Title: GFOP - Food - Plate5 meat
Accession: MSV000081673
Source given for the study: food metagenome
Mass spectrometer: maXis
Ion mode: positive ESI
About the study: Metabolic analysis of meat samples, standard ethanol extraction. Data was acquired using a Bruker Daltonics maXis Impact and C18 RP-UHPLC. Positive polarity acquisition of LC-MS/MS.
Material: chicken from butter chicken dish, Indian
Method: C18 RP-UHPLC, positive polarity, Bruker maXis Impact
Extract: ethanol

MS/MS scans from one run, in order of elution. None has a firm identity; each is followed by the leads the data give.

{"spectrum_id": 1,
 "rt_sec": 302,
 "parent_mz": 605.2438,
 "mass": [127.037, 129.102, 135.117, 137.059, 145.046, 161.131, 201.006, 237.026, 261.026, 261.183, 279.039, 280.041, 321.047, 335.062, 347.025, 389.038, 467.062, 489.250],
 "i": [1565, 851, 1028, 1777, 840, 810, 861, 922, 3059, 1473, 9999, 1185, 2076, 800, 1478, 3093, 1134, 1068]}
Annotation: Fragments with one fitting formula: 135.117 C10H15+. Formula: undetermined. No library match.

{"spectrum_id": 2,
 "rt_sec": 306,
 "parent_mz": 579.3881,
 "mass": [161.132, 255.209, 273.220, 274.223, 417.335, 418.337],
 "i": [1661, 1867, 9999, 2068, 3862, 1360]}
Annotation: [M+H]+ of C33H54O8; probably Timosaponin a1, CC1CCC2(OC1)OC1CC3C4CCC5CC(OC6OC(CO)C(O)C(O)C6O)CCC5(C)C4CCC3(C)C1C2C or a near isomer.
Ranked candidates: Timosaponin a1, CC1CCC2(OC1)OC1CC3C4CCC5CC(OC6OC(CO)C(O)C(O)C6O)CCC5(C)C4CCC3(C)C1C2C as [M+H]+, p=20%; Asparagoside B, CC(CCC1(O)OC2CC3C4CCC5CC(O)CCC5(C)C4CCC3(C)C2C1C)COC1OC(CO)C(O)C(O)C1O as [M+H-H2O]+, p=7%; something else, p=73%
Assigned peaks: 161.132 C12H17+; 255.209 C19H27+; 273.220 C19H29O+; 417.335 C27H45O3+

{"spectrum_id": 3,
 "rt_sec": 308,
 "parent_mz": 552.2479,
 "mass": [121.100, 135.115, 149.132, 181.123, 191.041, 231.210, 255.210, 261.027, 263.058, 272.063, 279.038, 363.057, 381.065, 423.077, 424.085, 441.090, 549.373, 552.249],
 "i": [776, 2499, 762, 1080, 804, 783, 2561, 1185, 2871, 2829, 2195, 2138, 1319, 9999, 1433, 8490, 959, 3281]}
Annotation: Fragments with one fitting formula: 149.132 C11H17+, 121.100 C9H13+. Formula: undetermined. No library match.

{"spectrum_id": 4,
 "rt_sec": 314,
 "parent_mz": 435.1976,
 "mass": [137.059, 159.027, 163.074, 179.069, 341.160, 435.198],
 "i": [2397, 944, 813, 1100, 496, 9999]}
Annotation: Candidate ion formulas, none certain: C21H32NaO8+, score 0.34. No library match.

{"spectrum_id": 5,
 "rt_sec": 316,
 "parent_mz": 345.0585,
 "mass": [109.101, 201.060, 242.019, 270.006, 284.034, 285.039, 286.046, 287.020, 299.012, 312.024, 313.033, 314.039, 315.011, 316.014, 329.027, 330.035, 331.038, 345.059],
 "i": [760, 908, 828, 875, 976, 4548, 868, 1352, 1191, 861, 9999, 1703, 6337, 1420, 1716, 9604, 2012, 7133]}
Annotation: [M+H]+ of C17H12O8, probably COc1cc2c(=O)oc3c(OC)c(O)cc4c(=O)oc(c1OC)c2c34.
Ranked candidates for C17H12O8 [M+H]+: COc1cc2c(=O)oc3c(OC)c(O)cc4c(=O)oc(c1OC)c2c34, p=74%; something else, p=26%
Assigned peaks: 285.039 C15H9O6+; 313.033 C16H9O7+; 329.027 C16H9O8+; 330.035 C16H10O8+•; 345.059 C17H13O8+ (precursor)

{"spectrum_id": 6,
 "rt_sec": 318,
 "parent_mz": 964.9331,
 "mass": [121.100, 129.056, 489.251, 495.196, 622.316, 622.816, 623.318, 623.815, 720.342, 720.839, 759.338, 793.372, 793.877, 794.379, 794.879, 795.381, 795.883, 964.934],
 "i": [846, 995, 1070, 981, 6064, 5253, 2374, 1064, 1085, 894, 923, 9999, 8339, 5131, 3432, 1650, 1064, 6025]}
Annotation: Formula: undetermined. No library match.

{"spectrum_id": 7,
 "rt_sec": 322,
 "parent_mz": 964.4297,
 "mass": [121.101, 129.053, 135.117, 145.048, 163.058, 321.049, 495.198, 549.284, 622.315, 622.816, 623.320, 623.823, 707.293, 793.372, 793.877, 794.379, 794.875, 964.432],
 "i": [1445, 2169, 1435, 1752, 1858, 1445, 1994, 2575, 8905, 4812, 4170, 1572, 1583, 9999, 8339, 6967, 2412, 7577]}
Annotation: Fragments with one fitting formula: 135.117 C10H15+, 121.101 C9H13+. Formula: undetermined. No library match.

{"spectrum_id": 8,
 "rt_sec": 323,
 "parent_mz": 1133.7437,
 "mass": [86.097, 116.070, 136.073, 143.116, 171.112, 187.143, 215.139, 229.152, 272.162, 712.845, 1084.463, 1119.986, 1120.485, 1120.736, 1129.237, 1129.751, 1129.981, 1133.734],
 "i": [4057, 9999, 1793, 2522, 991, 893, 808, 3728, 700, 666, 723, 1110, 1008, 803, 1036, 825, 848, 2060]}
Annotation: Fragments with one fitting formula: 116.070 C5H10NO2+, 86.097 C5H12N+. Often a marker: 86.097 (leucine or isoleucine immonium); isomers are possible. Formula: undetermined. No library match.

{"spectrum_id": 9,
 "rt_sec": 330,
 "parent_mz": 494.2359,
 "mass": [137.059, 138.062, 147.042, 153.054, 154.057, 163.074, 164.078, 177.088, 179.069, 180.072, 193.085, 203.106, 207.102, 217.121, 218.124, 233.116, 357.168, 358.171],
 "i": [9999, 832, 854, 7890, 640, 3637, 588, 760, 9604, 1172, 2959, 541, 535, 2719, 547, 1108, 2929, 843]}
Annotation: [M+NH4]+ of C25H32O9; a weak lead is COc1cc(CCC(CC(CCc2cc(O)c(O)c(OC)c2)OC(C)=O)OC(C)=O)ccc1O or something close to it. Class: Diarylheptanoids.
Ranked candidates for C25H32O9 [M+NH4]+: COc1cc(CCC(CC(CCc2cc(O)c(O)c(OC)c2)OC(C)=O)OC(C)=O)ccc1O, p=39%; something else, p=61%
Assigned peaks: 137.059 C8H9O2+; 153.054 C8H9O3+; 163.074 C10H11O2+; 179.069 C10H11O3+; 193.085 C11H13O3+; 203.106 C13H15O2+; 207.102 C12H15O3+; 217.121 C14H17O2+; 233.116 C14H17O3+; 357.168 C21H25O5+

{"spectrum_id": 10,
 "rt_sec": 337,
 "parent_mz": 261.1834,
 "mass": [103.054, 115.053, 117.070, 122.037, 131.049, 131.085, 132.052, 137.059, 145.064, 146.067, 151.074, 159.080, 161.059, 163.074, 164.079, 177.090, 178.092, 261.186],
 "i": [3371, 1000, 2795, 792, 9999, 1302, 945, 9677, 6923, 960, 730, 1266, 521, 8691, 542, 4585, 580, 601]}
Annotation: [M+H-H2O]+ of C17H26O3; best candidate, uncertain: Paradol, CCCCCCCC(=O)CCc1ccc(O)c(OC)c1. Class: Phenols.
Ranked candidates for C17H26O3 [M+H-H2O]+: Paradol, CCCCCCCC(=O)CCc1ccc(O)c(OC)c1, p=67%; something else, p=33%
Assigned peaks: 103.054 C8H7+; 115.053 C9H7+; 117.070 C9H9+; 131.049 C9H7O+; 131.085 C10H11+; 137.059 C8H9O2+; 145.064 C10H9O+; 151.074 C9H11O2+; 159.080 C11H11O+; 161.059 C10H9O2+; 163.074 C10H11O2+; 177.090 C11H13O2+; 261.186 C17H25O2+ (precursor)

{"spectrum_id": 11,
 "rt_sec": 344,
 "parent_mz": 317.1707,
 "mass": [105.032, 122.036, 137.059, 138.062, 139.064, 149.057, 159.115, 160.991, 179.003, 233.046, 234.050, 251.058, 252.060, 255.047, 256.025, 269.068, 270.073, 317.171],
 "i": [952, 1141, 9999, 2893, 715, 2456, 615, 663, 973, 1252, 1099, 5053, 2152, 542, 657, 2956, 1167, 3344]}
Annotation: Likely calcium adduct ion: CaC11H30N2O4Na+.

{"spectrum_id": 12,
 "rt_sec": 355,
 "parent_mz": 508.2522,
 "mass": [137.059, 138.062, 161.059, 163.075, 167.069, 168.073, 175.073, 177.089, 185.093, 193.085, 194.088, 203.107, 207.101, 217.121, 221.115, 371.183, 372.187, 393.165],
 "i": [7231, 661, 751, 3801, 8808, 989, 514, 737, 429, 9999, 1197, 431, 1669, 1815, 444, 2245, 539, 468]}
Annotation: [M+NH4]+ of C26H34O9; best candidate, uncertain: COc1cc(CCC(CC(CCc2cc(OC)c(O)c(OC)c2)OC(C)=O)OC(C)=O)ccc1O. Class: Diarylheptanoids.
Ranked candidates for C26H34O9 [M+NH4]+: COc1cc(CCC(CC(CCc2cc(OC)c(O)c(OC)c2)OC(C)=O)OC(C)=O)ccc1O, p=55%; something else, p=45%
Assigned peaks: 137.059 C8H9O2+; 161.059 C10H9O2+; 163.075 C10H11O2+; 167.069 C9H11O3+; 193.085 C11H13O3+; 203.107 C13H15O2+; 207.101 C12H15O3+; 217.121 C14H17O2+; 371.183 C22H27O5+

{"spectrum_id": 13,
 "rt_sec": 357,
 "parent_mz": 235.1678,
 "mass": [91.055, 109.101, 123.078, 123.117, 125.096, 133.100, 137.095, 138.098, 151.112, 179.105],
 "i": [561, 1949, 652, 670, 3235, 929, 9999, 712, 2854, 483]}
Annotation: Likely formula C15H22O2 ([M+H]+, ion C15H23O2+).
Ranked candidates for C15H22O2 [M+H]+: CC(C)=CC(=O)CC(C)C1CCC(C)=CC1=O, p=29%; something else, p=71%
Assigned peaks: 91.055 C7H7+; 109.101 C8H13+; 123.117 C9H15+; 125.096 C8H13O+; 133.100 C10H13+; 137.095 C9H13O+; 151.112 C10H15O+; 179.105 C11H15O2+

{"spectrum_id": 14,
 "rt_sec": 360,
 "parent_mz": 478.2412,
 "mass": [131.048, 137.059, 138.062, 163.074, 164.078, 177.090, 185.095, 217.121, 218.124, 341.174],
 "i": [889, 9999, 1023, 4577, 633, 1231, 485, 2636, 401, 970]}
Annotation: [M+NH4]+ of C25H32O8; best candidate, uncertain: Diacetoxy-1,7-bis-(4-hydroxy-3-methoxy-phenyl)heptane, COc1cc(CCC(CC(CCc2ccc(O)c(OC)c2)OC(C)=O)OC(C)=O)ccc1O. Class: Diarylheptanoids.
Ranked candidates for C25H32O8 [M+NH4]+: Diacetoxy-1,7-bis-(4-hydroxy-3-methoxy-phenyl)heptane, COc1cc(CCC(CC(CCc2ccc(O)c(OC)c2)OC(C)=O)OC(C)=O)ccc1O, p=60%; something else, p=40%
Assigned peaks: 131.048 C9H7O+; 137.059 C8H9O2+; 163.074 C10H11O2+; 177.090 C11H13O2+; 185.095 C13H13O+; 217.121 C14H17O2+; 341.174 C21H25O4+

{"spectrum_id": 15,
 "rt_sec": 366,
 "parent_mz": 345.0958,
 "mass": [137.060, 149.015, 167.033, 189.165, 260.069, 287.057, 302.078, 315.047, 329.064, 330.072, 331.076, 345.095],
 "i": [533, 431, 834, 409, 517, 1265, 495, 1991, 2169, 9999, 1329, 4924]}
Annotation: [M+H]+ of C18H16O7; probably Pachypodol, COc1cc(O)c2c(=O)c(OC)c(-c3ccc(O)c(OC)c3)oc2c1 or a near isomer. Class: Flavonoids.
Ranked candidates for C18H16O7 [M+H]+: Pachypodol, COc1cc(O)c2c(=O)c(OC)c(-c3ccc(O)c(OC)c3)oc2c1, p=50%; Ayanin, COc1cc(O)c2c(=O)c(OC)c(-c3ccc(OC)c(O)c3)oc2c1, p=11%; something else, p=39%
Assigned peaks: 137.060 C8H9O2+; 167.033 C8H7O4+; 315.047 C16H11O7+; 329.064 C17H13O7+; 330.072 C17H14O7+•; 345.095 C18H17O7+ (precursor)

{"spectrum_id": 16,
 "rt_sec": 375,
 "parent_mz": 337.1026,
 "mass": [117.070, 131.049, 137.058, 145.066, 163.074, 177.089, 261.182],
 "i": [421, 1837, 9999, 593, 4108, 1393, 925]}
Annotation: Formula: undetermined. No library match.

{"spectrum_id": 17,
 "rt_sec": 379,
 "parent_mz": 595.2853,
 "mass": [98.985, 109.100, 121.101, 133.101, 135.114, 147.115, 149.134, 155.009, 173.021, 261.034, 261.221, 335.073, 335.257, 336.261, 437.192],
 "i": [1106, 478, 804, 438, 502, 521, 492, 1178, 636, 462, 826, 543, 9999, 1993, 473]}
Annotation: Probably LPI 18:3, C27H47O12P, as [M+H]+.
Assigned peaks: 98.985 H4O4P+; 109.100 C8H13+; 121.101 C9H13+; 133.101 C10H13+; 155.009 C3H8O5P+; 173.021 C3H10O6P+; 261.221 C18H29O+; 335.073 C9H20O11P+; 335.257 C21H35O3+; 437.192 C19H34O9P+

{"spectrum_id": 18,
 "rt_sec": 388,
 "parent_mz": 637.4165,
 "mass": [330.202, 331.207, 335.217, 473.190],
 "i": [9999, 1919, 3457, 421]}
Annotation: Tentative composition C36H58N2NaO6+.
Assigned peaks: 330.202 C18H29NNaO3+

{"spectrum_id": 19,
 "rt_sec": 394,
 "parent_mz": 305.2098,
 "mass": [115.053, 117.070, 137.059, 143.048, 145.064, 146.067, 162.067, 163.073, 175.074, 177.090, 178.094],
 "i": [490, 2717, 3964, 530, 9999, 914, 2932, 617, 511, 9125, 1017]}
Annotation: [M+H-H2O]+ of C19H30O4, probably 8-Gingerol, CCCCCCCC(O)CC(=O)CCc1ccc(O)c(OC)c1. Class: Phenols.
Ranked candidates for C19H30O4 [M+H-H2O]+: 8-Gingerol, CCCCCCCC(O)CC(=O)CCc1ccc(O)c(OC)c1, p=73%; something else, p=27%
Assigned peaks: 115.053 C9H7+; 117.070 C9H9+; 137.059 C8H9O2+ from *Cc1ccc(O)c(OC)c1; 143.048 C10H7O+; 145.064 C10H9O+; 162.067 C10H10O2+•; 175.074 C11H11O2+; 177.090 C11H13O2+

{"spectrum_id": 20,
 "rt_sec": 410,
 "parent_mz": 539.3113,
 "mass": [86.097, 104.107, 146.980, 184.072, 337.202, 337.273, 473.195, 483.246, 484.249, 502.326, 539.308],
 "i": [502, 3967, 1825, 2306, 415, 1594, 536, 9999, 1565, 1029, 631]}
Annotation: Fragments with one fitting formula: 104.107 C5H14NO+, 86.097 C5H12N+. Often a marker: 104.107 (choline); isomers are possible. Formula: undetermined. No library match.

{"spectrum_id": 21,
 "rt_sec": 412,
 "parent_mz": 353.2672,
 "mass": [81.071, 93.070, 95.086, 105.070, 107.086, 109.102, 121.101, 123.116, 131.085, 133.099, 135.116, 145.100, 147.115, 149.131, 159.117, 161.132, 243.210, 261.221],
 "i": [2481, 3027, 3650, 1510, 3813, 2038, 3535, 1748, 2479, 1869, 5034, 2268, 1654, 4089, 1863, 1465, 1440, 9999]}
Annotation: Probably MG 18:3, C21H36O4, as [M+H]+.
Assigned peaks: 81.071 C6H9+; 93.070 C7H9+; 95.086 C7H11+; 105.070 C8H9+; 107.086 C8H11+; 109.102 C8H13+; 121.101 C9H13+; 123.116 C9H15+; 131.085 C10H11+; 135.116 C10H15+; 145.100 C11H13+; 149.131 C11H17+; 159.117 C12H15+; 161.132 C12H17+; 243.210 C18H27+; 261.221 C18H29O+

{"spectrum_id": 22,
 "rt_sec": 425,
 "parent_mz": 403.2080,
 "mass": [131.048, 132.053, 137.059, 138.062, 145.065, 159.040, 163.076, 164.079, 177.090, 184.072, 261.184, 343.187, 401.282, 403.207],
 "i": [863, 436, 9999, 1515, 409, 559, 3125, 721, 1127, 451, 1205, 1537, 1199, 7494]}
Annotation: [M+Na]+ of C21H32O6; probably Diacetoxy-6-gingerdiol, CCCCCC(CC(CCc1ccc(O)c(OC)c1)OC(C)=O)OC(C)=O or a near isomer. Class: Fatty Acyls.
Ranked candidates for C21H32O6 [M+Na]+: Diacetoxy-6-gingerdiol, CCCCCC(CC(CCc1ccc(O)c(OC)c1)OC(C)=O)OC(C)=O, p=76%; something else, p=24%
Assigned peaks: 131.048 C9H7O+; 137.059 C8H9O2+; 145.065 C10H9O+; 163.076 C10H11O2+; 177.090 C11H13O2+; 261.184 C17H25O2+; 343.187 C19H28NaO4+; 403.207 C21H32NaO6+ (precursor)

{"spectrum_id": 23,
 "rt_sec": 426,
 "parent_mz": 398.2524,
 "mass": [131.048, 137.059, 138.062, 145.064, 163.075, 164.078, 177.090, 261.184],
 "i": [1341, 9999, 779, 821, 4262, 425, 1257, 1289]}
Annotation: [M+NH4]+ of C21H32O6; a weak lead is Diacetoxy-6-gingerdiol, CCCCCC(CC(CCc1ccc(O)c(OC)c1)OC(C)=O)OC(C)=O or something close to it. Class: Fatty Acyls.
Ranked candidates for C21H32O6 [M+NH4]+: Diacetoxy-6-gingerdiol, CCCCCC(CC(CCc1ccc(O)c(OC)c1)OC(C)=O)OC(C)=O, p=65%; something else, p=35%
Assigned peaks: 131.048 C9H7O+; 137.059 C8H9O2+; 145.064 C10H9O+; 163.075 C10H11O2+; 177.090 C11H13O2+; 261.184 C17H25O2+

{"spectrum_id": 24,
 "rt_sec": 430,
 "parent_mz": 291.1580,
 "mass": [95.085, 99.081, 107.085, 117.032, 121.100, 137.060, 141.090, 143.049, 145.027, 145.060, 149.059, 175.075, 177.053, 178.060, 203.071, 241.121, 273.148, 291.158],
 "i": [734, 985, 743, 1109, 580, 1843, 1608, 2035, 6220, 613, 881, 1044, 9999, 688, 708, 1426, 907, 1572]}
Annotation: [M+H]+ of C17H22O4, probably 1-Dehydro-[6]-gingerdione, CCCCCC(O)=CC(=O)C=Cc1ccc(O)c(OC)c1.
Ranked candidates for C17H22O4 [M+H]+: 1-Dehydro-[6]-gingerdione, CCCCCC(O)=CC(=O)C=Cc1ccc(O)c(OC)c1, p=73%; something else, p=27%
Assigned peaks: 95.085 C7H11+; 99.081 C6H11O+; 107.085 C8H11+; 121.100 C9H13+; 137.060 C8H9O2+; 141.090 C8H13O2+ from *C(=O)C=C(O)CCCCC; 143.049 C10H7O+; 145.027 C9H5O2+; 149.059 C9H9O2+ from *C=Cc1ccc(O)c(OC)c1; 175.075 C11H11O2+; 177.053 C10H9O3+ feruloyl acylium; 203.071 C12H11O3+; 241.121 C16H17O2+; 273.148 C17H21O3+; 291.158 C17H23O4+ (precursor)

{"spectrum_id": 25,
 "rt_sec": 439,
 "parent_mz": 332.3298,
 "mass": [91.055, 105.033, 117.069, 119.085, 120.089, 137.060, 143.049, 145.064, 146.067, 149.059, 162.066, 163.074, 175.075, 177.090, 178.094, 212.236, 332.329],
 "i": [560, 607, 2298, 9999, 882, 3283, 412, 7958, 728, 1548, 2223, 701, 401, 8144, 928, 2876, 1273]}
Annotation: The ion is C23H42N+. A better scan would help confirm this. Some main peaks are unassigned, so the spectrum may be mixed.
